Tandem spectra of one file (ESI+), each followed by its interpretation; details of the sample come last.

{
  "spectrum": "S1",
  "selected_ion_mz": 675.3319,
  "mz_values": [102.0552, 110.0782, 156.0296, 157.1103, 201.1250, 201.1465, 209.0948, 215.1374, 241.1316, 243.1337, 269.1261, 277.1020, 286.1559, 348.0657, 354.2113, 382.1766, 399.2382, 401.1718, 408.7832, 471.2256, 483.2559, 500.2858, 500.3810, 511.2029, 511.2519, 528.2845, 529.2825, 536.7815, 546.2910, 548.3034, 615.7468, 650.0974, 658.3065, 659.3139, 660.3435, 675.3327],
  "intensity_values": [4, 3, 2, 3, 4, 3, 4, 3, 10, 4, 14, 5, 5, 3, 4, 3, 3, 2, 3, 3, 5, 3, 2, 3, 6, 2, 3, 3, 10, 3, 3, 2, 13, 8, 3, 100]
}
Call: Ion C27H47N8O12+, likely [M+H]+ of C27H46N8O12; structure open. A better scan would help confirm this. (p = 0.79). Retention 1.4 min.
Peaks: m/z 102.0552 C4H8NO2+; m/z 201.1250 C12H15N3+•; m/z 201.1465 C7H17N6O+; m/z 209.0948 C13H11N3+•; m/z 243.1337 C11H19N2O4+; m/z 269.1261 C12H13N8+; m/z 286.1559 C16H20N3O2+; m/z 401.1718 C10H25N8O9+; m/z 471.2256 C24H31N4O6+; m/z 511.2029 C22H31N4O10+; m/z 528.2845 C20H42N5O11+; m/z 529.2825 C19H41N6O11+; m/z 658.3065 C27H44N7O12+ loss of NH3; m/z 659.3139 C27H45N7O12+•; m/z 675.3327 precursor
Structure candidates for C27H46N8O12 [M+H]+, most likely first: CC(C)CC(NC(=O)C(CCC(=O)O)NC(=O)C(N)CCCN=C(N)N)C(=O)NC(CCC(=O)O)C(=O)NC(CCC(=O)O)C(=O)O (12%); CCC(C)C(NC(=O)C(CCC(=O)O)NC(=O)C(N)CCCNC(=N)N)C(=O)NC(CCC(=O)O)C(=O)NC(CCC(=O)O)C(=O)O (in silico) (3%); other (85%)

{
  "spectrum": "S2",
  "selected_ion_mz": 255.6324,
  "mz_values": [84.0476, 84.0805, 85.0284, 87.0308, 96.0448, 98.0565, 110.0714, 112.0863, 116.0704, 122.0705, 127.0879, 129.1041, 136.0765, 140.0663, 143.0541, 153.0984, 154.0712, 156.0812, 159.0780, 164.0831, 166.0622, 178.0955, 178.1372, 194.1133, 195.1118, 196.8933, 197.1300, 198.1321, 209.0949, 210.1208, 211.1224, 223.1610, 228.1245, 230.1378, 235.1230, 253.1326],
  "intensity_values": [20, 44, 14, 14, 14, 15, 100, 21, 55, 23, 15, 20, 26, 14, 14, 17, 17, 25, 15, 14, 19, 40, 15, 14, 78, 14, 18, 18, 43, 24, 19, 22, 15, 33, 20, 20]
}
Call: No annotation. Retention 1.2 min.

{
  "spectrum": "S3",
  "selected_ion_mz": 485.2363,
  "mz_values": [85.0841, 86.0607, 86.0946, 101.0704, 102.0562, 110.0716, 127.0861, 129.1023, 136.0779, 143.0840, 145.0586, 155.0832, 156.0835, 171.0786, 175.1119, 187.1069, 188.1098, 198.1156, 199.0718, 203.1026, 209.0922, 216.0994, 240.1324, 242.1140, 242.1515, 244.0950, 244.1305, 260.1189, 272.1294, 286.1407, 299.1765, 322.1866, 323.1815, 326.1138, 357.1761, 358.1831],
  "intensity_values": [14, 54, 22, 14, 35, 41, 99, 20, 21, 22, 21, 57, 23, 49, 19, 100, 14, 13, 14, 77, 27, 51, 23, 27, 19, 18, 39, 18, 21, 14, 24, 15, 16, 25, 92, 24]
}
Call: Tentative composition C20H33N6O8+. A better scan would help confirm this. (p = 0.65). Retention 1.0 min.
Peaks: m/z 86.0607 C4H8NO+; m/z 101.0704 C4H9N2O+; m/z 110.0716 C5H8N3+; m/z 127.0861 C6H11N2O+; m/z 129.1023 C6H13N2O+; m/z 171.0786 C10H9N3+•; m/z 175.1119 C12H15O+; m/z 187.1069 C8H15N2O3+; m/z 198.1156 C13H14N2+•; m/z 203.1026 C8H15N2O4+; m/z 209.0922 C10H13N2O3+; m/z 242.1140 C10H16N3O4+; m/z 272.1294 C16H18NO3+; m/z 286.1407 C12H20N3O5+; m/z 299.1765 C18H23N2O2+; m/z 326.1138 C17H16N3O4+; m/z 357.1761 C15H25N4O6+; m/z 358.1831 C15H26N4O6+•

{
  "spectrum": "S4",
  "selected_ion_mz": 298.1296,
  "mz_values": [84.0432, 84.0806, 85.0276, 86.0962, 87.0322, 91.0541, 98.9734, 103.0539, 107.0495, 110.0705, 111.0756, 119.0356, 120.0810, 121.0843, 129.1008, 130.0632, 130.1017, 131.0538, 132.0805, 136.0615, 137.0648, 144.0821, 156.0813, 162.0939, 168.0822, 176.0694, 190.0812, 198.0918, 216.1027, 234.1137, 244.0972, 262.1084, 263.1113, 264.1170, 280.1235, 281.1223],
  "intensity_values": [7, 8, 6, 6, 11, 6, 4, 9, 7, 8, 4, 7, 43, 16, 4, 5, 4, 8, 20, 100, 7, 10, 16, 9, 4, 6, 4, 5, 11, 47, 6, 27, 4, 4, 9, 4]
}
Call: Ion C14H20NO6+, likely [M+H]+ of C14H19NO6; structure open. (p = 0.88). Retention 1.3 min.
Peaks: m/z 84.0806 C5H10N+; m/z 85.0276 C4H5O2+; m/z 86.0962 C5H12N+; m/z 91.0541 C7H7+; m/z 103.0539 C8H7+; m/z 107.0495 C7H7O+; m/z 120.0810 C8H10N+; m/z 132.0805 C9H10N+; m/z 156.0813 C11H10N+; m/z 198.0918 C13H12NO+; m/z 216.1027 C13H14NO2+ loss of CH6O4; m/z 234.1137 C13H16NO3+ loss of CH2O2 + H2O; m/z 244.0972 C14H14NO3+ loss of 3 H2O; m/z 262.1084 C14H16NO4+ loss of 2 H2O
Structure candidates for C14H19NO6 [M+H]+, most likely first: O=C(O)C(Cc1ccccc1)NCC1(O)OCC(O)C1O (38%); O=CC(O)C(O)C(O)CNC(Cc1ccccc1)C(=O)O (in silico) (3%); other (59%)

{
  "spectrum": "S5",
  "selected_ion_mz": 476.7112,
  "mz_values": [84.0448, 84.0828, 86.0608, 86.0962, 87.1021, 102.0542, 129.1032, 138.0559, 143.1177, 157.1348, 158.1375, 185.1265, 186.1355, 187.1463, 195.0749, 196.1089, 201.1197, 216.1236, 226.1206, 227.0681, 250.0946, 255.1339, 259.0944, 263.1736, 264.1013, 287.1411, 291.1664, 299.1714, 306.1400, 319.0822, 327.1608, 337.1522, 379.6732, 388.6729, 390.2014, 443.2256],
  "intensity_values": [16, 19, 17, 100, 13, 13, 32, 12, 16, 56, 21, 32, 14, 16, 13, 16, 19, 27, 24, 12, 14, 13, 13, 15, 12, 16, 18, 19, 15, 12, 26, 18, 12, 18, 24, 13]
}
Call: Small ions: 138.0559 C7H8NO2+, 102.0542 C4H8NO2+, 86.0962 C5H12N+, 86.0608 C4H8NO+, 84.0448 C4H6NO+. Retention 1.3 min.

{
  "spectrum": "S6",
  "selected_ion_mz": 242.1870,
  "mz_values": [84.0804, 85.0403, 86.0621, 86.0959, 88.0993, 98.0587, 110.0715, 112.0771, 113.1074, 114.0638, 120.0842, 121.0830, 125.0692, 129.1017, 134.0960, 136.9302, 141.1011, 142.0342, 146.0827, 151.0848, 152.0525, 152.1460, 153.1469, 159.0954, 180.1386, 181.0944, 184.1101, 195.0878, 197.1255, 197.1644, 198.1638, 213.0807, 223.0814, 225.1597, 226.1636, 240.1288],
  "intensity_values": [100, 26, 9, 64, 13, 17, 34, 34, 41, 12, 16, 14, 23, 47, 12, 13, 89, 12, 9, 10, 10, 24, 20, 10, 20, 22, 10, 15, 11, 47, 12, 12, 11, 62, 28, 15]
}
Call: Tentative composition C12H24N3O2+. (p = 0.59). Retention 1.3 min.
Peaks: m/z 84.0804 C5H10N+; m/z 85.0403 C3H5N2O+; m/z 86.0959 C5H12N+; m/z 110.0715 C5H8N3+; m/z 113.1074 C6H13N2+; m/z 129.1017 C6H13N2O+; m/z 134.0960 C9H12N+; m/z 180.1386 C11H18NO+ loss of CH6N2O; m/z 197.1644 C11H21N2O+ loss of CH3NO; m/z 225.1597 C12H21N2O2+ loss of NH3
Structure candidates, most likely first: 3-(4-aminobutyl)-6-(2-methylpropyl)piperazine-2,5-dione, CC(C)CC1NC(=O)C(CCCCN)NC1=O as [M+H]+ (12%); H-Lys-Leu-OH, CC(C)CC(NC(=O)C(N)CCCCN)C(=O)O as [M+H-H2O]+ (3%); other (85%)

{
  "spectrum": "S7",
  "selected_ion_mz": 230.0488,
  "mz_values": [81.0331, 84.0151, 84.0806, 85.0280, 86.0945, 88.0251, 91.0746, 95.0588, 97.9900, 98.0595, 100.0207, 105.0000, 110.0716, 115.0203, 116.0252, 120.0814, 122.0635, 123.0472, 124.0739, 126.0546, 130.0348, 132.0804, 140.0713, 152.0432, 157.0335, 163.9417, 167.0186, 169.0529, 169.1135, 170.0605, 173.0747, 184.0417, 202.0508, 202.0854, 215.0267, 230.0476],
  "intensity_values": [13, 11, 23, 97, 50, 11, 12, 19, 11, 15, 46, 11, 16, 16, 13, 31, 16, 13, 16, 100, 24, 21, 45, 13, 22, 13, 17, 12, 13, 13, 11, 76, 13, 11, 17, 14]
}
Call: The ion is C9H12NO4S+. Class: Carboxylic acids and derivatives. A better scan would help confirm this. (p = 0.97). Retention 1.5 min.
Peaks: m/z 81.0331 C5H5O+; m/z 84.0806 C5H10N+; m/z 85.0280 C4H5O2+; m/z 98.0595 C5H8NO+; m/z 100.0207 C4H6NS+; m/z 105.0000 C3H5O2S+; m/z 115.0203 C5H7OS+; m/z 120.0814 C8H10N+; m/z 126.0546 C6H8NO2+; m/z 132.0804 C9H10N+ loss of H2O4S; m/z 140.0713 C7H10NO2+ loss of C2H2O2S; m/z 184.0417 C8H10NO2S+ loss of CH2O2; m/z 230.0476 precursor

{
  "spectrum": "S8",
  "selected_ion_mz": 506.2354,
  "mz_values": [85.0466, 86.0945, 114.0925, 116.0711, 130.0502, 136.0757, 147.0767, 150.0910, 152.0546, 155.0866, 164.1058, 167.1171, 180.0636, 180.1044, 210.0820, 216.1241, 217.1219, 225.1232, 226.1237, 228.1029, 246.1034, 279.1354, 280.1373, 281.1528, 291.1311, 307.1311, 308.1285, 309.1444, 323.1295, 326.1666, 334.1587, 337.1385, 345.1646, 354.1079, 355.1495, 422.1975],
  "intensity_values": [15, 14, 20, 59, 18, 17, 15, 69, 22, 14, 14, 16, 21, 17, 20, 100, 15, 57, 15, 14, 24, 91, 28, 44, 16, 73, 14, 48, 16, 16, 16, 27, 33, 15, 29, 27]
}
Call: Ion C21H36N3O11+, likely [M+H]+ of C21H35N3O11; structure open. (p = 0.71). Retention 1.4 min.
Peaks: m/z 116.0711 C5H10NO2+; m/z 130.0502 C5H8NO3+; m/z 136.0757 C8H10NO+; m/z 147.0767 C5H11N2O3+; m/z 150.0910 C9H12NO+; m/z 152.0546 C4H10NO5+; m/z 167.1171 C9H15N2O+; m/z 216.1241 C10H18NO4+; m/z 217.1219 C14H17O2+; m/z 225.1232 C11H17N2O3+; m/z 228.1029 C14H14NO2+; m/z 246.1034 C16H12N3+; m/z 279.1354 C14H19N2O4+; m/z 281.1528 C19H21O2+; m/z 309.1444 C15H21N2O5+; m/z 345.1646 C15H25N2O7+; m/z 355.1495 C16H23N2O7+
Structure candidates for C21H35N3O11 [M+H]+, most likely first: CC(C)C(NCC(=O)C(O)C(O)C(O)CO)C(=O)NC(CCC(=O)O)C(=O)N1CCCC1C(=O)O (in silico) (13%); other (87%)

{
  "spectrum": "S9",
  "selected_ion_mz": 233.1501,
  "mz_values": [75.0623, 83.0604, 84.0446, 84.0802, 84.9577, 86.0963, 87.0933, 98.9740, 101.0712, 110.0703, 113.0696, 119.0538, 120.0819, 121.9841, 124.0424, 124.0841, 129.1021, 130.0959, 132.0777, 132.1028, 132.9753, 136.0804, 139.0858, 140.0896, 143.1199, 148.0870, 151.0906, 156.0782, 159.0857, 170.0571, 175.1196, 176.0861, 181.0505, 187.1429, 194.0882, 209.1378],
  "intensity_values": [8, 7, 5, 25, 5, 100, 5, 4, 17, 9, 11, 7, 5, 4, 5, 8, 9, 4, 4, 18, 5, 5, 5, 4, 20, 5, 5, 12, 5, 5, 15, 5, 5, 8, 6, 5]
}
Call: Ion C10H21N2O4+, likely [M+H]+ of C10H20N2O4; structure open. Class: Carboxylic acids and derivatives. (p = 0.83). Retention 1.2 min.
Peaks: m/z 83.0604 C4H7N2+; m/z 84.0446 C4H6NO+; m/z 84.0802 C5H10N+; m/z 86.0963 C5H12N+; m/z 101.0712 C4H9N2O+; m/z 129.1021 C6H13N2O+; m/z 132.1028 C6H14NO2+; m/z 139.0858 C7H11N2O+ loss of C3H10O3; m/z 187.1429 C9H19N2O2+ loss of CH2O2

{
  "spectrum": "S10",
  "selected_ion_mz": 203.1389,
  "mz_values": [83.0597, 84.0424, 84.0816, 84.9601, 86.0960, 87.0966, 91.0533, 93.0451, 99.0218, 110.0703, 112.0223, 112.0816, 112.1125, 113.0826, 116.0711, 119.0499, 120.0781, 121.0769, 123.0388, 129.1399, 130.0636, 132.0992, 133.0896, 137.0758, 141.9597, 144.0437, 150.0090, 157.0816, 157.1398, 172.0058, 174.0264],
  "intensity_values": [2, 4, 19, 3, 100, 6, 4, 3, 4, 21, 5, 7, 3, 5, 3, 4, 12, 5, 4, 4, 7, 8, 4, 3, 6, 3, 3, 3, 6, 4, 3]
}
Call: Ion C9H19N2O3+, likely [M+H]+ of C9H18N2O3; structure open. Class: Carboxylic acids and derivatives. (p = 0.84). Retention 1.1 min.
Peaks: m/z 84.0816 C5H10N+; m/z 86.0960 C5H12N+; m/z 121.0769 C7H9N2+ loss of C2H10O3

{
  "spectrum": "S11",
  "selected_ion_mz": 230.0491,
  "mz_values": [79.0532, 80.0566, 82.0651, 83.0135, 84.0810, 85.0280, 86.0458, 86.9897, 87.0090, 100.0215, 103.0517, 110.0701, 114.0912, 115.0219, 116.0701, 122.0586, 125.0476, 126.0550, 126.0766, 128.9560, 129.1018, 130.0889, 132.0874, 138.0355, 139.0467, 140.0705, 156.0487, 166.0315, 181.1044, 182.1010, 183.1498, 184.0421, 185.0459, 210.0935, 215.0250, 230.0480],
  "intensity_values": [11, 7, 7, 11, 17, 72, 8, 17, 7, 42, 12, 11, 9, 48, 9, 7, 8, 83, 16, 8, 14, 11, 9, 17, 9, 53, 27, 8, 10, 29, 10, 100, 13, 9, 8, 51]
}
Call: Ion C9H12NO4S+, likely [M+H]+ of C9H11NO4S; structure open. Class: Carboxylic acids and derivatives. (p = 0.70). Retention 1.5 min.
Peaks: m/z 79.0532 C6H7+; m/z 82.0651 C5H8N+; m/z 83.0135 C4H3O2+; m/z 84.0810 C5H10N+; m/z 85.0280 C4H5O2+; m/z 86.9897 C3H3OS+; m/z 100.0215 C4H6NS+; m/z 114.0912 C6H12NO+; m/z 115.0219 C5H7OS+; m/z 116.0701 C5H10NO2+; m/z 126.0550 C6H8NO2+; m/z 140.0705 C7H10NO2+ loss of C2H2O2S; m/z 156.0487 C7H10NOS+ loss of C2H2O3; m/z 166.0315 C8H8NOS+ loss of CH2O2 + H2O; m/z 184.0421 C8H10NO2S+ loss of CH2O2; m/z 230.0480 precursor

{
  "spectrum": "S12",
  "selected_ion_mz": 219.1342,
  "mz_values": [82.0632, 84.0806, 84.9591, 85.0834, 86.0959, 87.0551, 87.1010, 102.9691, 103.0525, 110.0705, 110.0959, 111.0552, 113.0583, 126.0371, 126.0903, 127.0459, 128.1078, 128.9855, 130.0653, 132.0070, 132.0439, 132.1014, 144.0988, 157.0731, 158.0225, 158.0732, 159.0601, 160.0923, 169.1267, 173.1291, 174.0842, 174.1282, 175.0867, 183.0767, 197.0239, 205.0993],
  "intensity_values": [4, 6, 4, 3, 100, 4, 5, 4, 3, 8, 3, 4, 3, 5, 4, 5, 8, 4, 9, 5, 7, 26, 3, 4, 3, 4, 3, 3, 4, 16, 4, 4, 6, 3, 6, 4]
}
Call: Ion C9H19N2O4+, likely [M+H]+ of C9H18N2O4; structure open. Class: Carboxylic acids and derivatives. (p = 0.90). Retention 1.2 min.
Peaks: m/z 84.0806 C5H10N+; m/z 86.0959 C5H12N+; m/z 111.0552 C5H7N2O+; m/z 128.1078 C7H14NO+ loss of C2H5NO3; m/z 130.0653 C9H8N+ loss of H11NO4; m/z 132.1014 C6H14NO2+ loss of C3H5NO2; m/z 173.1291 C8H17N2O2+ loss of CH2O2
Structure candidates for C9H18N2O4 [M+H]+, most likely first: Serylleucine, CC(C)CC(NC(=O)C(N)CO)C(=O)O (12%); CC(C)CC(NC(=O)C(O)CN)C(=O)O (6%); Ser-Ile, CCC(C)C(NC(=O)C(N)CO)C(=O)O (4%); other (78%)

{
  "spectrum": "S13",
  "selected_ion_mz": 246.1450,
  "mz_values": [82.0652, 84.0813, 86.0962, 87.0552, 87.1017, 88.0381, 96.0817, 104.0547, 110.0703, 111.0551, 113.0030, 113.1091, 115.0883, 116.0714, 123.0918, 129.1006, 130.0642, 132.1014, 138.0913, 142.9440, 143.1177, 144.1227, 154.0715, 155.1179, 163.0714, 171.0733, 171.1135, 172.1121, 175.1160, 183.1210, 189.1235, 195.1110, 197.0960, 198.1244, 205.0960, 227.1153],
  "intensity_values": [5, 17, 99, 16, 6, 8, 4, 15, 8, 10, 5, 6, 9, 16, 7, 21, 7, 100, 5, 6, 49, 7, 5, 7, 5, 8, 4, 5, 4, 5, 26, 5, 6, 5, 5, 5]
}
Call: Ion C10H20N3O4+, likely [M+H]+ of C10H19N3O4; structure open. Class: Carboxylic acids and derivatives. (p = 0.85). Retention 1.5 min.
Peaks: m/z 82.0652 C5H8N+; m/z 84.0813 C5H10N+; m/z 86.0962 C5H12N+; m/z 87.0552 C3H7N2O+; m/z 96.0817 C6H10N+; m/z 110.0703 C5H8N3+; m/z 111.0551 C5H7N2O+; m/z 116.0714 C5H10NO2+; m/z 123.0918 C7H11N2+; m/z 130.0642 C9H8N+; m/z 132.1014 C6H14NO2+; m/z 138.0913 C8H12NO+; m/z 143.1177 C7H15N2O+; m/z 155.1179 C8H15N2O+ loss of C2H5NO3; m/z 163.0714 C5H11N2O4+ loss of C5H9N; m/z 171.1135 C8H15N2O2+ loss of C2H5NO2; m/z 189.1235 C8H17N2O3+ loss of C2H3NO; m/z 198.1244 C9H16N3O2+ loss of CH4O2
Structure candidates for C10H19N3O4 [M+H]+, most likely first: Gly-Gly-Leu, CC(C)CC(NC(=O)CNC(=O)CN)C(=O)O (14%); Gly-Gly-Ile, CCC(C)C(NC(=O)CNC(=O)CN)C(=O)O (11%); Gly-Leu-Gly, CC(C)CC(NC(=O)CN)C(=O)NCC(=O)O (7%); other (68%)

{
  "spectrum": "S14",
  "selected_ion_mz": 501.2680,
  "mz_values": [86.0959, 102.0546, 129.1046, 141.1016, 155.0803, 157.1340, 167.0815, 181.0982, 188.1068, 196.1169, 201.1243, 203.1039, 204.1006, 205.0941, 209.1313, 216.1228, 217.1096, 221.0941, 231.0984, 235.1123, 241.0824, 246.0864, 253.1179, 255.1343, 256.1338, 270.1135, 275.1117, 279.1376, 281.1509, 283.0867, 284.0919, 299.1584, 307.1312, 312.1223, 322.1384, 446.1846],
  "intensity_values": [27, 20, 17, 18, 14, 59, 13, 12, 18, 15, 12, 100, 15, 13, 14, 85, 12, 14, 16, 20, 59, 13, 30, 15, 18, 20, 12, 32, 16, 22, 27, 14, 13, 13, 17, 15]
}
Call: Ion C21H37N6O8+, likely [M+H]+ of C21H36N6O8; structure open. Class: Polypeptides. A better scan would help confirm this. (p = 0.91). Retention 1.5 min.
Peaks: m/z 86.0959 C5H12N+; m/z 102.0546 C4H8NO2+; m/z 141.1016 C7H13N2O+; m/z 155.0803 C5H9N5O+•; m/z 157.1340 C8H17N2O+; m/z 167.0815 C8H11N2O2+; m/z 188.1068 C12H14NO+; m/z 201.1243 C9H17N2O3+; m/z 203.1039 C9H11N6+; m/z 204.1006 C10H12N4O+•; m/z 209.1313 C16H17+; m/z 216.1228 C10H18NO4+; m/z 221.0941 C14H11N3+•; m/z 235.1123 C17H15O+; m/z 246.0864 C12H12N3O3+; m/z 253.1179 C12H17N2O4+; m/z 256.1338 C16H18NO2+; m/z 270.1135 C16H16NO3+; m/z 275.1117 C12H19O7+; m/z 281.1509 C14H21N2O4+; m/z 283.0867 C7H15N4O8+; m/z 312.1223 C18H18NO4+
Structure candidates for C21H36N6O8 [M+H]+, most likely first: CC(C)CC(NC(=O)C(C)N)C(=O)NC(CC(N)=O)C(=O)N1CCCC1C(=O)NC(CO)C(=O)O (in silico) (6%); CCC(C)C(NC(=O)C(C)N)C(=O)NC(CC(N)=O)C(=O)N1CCCC1C(=O)NC(CO)C(=O)O (in silico) (4%); other (90%)

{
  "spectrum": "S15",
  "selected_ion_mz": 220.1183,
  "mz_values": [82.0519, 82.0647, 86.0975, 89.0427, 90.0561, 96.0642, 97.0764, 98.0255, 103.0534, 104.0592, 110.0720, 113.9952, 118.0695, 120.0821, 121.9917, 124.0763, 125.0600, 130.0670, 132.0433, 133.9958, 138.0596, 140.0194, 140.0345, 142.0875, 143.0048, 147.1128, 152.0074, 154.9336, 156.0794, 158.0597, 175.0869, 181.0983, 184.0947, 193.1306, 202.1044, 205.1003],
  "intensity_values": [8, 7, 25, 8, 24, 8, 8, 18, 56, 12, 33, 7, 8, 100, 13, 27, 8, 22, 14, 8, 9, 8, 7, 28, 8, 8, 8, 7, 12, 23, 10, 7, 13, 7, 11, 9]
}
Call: Tentative composition C9H18NO5+. Retention 1.4 min.

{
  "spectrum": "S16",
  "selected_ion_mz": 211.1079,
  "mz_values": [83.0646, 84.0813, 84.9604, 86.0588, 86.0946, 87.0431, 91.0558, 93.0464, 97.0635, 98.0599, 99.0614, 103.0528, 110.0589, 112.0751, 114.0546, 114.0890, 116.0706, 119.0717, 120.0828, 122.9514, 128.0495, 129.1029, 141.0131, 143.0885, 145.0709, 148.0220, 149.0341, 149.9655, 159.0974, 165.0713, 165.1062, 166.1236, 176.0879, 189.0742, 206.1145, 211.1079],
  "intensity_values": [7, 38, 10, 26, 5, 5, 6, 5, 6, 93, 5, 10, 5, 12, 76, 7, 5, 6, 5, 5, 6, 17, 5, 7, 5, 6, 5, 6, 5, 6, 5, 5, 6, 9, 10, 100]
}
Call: Ion C10H15N2O3+, likely [M+H]+ of C10H14N2O3; structure open. (p = 0.81). Retention 1.2 min.
Peaks: m/z 84.0813 C5H10N+; m/z 87.0431 C4H7O2+; m/z 98.0599 C5H8NO+; m/z 112.0751 C6H10NO+ loss of C4H5NO2; m/z 114.0546 C5H8NO2+ loss of C5H7NO; m/z 116.0706 C5H10NO2+ loss of C5H5NO; m/z 128.0495 C9H6N+ loss of CH9NO3; m/z 129.1029 C6H13N2O+ loss of C4H2O2; m/z 149.0341 C7H5N2O2+ loss of C3H10O; m/z 211.1079 precursor
Structure candidates for C10H14N2O3 [M+H]+, most likely first: Cyclic-Pro-hyp, O=C1C2CC(O)CN2C(=O)C2CCCN12 (7%); CC1CC(N2CC=C(CO)C2=O)NC1=O (in silico) (5%); other (88%)

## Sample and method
Sample origin: Lactobacillus vaginalis
Acquired on: maXis
Sample: extract: methanol; medium: reinforced clostridial medium with bile salts; strain: Lactobacillus vaginalis EX336960VC11; material: bacterial culture; method: polar C18 reverse phase, positive ESI, maXis Q-ToF; time: 72 h anaerobic incubation
Dataset: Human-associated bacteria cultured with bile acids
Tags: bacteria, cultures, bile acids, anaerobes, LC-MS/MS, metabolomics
